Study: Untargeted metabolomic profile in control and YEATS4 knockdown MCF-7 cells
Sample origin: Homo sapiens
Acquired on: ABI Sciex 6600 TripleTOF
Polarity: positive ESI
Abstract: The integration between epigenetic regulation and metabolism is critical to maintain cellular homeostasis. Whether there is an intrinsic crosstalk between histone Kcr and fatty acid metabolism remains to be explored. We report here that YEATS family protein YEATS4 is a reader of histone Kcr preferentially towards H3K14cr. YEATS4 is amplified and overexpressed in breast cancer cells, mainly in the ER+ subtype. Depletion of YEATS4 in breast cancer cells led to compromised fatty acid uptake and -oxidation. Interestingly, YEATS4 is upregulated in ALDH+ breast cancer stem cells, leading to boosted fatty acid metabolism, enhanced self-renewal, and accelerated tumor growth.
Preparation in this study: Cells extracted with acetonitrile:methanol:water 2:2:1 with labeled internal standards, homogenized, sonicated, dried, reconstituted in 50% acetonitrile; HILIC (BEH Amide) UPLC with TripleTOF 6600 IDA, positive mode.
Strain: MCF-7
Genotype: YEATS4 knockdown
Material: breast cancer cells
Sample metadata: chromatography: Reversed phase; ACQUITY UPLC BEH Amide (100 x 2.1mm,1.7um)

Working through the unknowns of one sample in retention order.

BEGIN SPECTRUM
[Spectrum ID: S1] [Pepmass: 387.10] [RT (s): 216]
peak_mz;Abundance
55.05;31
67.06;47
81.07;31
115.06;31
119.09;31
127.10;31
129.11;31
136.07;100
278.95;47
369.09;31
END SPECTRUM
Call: Ion formula probably C20H19O8+. The call may need more than this one scan.

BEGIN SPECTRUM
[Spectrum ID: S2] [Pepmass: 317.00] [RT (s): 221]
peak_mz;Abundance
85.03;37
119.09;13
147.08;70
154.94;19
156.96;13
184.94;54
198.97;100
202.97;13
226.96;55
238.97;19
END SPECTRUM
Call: Reads as inorganic or metal-containing ion. This scan alone may not settle the call.

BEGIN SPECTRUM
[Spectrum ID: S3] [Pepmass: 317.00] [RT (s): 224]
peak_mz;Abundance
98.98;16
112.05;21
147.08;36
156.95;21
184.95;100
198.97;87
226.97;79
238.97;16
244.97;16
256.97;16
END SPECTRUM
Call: Reads as inorganic or metal-containing ion.
